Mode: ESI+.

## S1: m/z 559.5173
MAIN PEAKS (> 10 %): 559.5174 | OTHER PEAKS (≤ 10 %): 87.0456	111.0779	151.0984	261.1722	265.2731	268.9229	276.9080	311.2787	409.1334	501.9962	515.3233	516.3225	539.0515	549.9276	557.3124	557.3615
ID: Tentative composition C34H68N2NaO2+. This ion alone may not settle the call. Elutes at 10.4 min.

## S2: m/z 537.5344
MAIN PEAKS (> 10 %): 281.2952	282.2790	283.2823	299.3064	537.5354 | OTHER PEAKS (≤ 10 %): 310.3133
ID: Tentatively N-[2-(hexadecanoylamino)ethyl]hexadecanamide, CCCCCCCCCCCCCCCC(=O)NCCNC(=O)CCCCCCCCCCCCCCC or a related isomer (C34H68N2O2, [M+H]+). Elutes at 10.4 min.
Possible structures for C34H68N2O2 [M+H]+ (probability): N-[2-(hexadecanoylamino)ethyl]hexadecanamide, CCCCCCCCCCCCCCCC(=O)NCCNC(=O)CCCCCCCCCCCCCCC, p=68% | something else, p=32%
Fragment ions: m/z 281.2952 C18H37N2+ | m/z 282.2790 C18H36NO+ | m/z 299.3064 C18H39N2O+ | m/z 537.5354 C34H69N2O2+ precursor

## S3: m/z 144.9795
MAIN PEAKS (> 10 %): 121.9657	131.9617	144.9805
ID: Likely inorganic or metal-containing ion. Elutes at 10.5 min.

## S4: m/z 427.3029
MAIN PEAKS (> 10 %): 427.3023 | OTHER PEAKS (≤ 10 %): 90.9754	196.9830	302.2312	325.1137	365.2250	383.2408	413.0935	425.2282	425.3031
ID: Tentative composition C20H39N6O4+. Elutes at 10.5 min.

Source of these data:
Sample origin: Homo sapiens
Acquired on: maXis impact HD
Extract: 90% ethanol-water
Method: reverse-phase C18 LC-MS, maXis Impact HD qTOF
Material: stool (fecal swab)
Dataset: American Gut Phase 1 - Metabolomics
MassIVE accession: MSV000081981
